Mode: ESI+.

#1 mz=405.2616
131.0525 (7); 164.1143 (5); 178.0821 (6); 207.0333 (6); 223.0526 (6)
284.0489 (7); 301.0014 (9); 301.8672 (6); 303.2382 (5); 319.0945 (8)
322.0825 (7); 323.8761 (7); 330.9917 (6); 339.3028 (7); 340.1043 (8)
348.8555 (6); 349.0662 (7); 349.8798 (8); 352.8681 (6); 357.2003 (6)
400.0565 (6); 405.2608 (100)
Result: Best ion formula, uncertain: C22H38NaO5+. Another ion of the same compound would help confirm this. RT = 7.5 min

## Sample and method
Species: Citrus sinensis
Acquired on: maXis 4G
Study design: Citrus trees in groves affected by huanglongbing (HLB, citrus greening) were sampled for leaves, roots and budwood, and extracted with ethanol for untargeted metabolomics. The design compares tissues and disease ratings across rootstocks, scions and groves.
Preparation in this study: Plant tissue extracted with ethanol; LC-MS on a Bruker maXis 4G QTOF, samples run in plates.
Run details: hlb disease rating: 4.5; genotype: rootstock: Sour Orange; material: Leaf; strain: Parson Brown; health: Sick
Project: UCR citrus Valencia Citron 2D leaf mapping
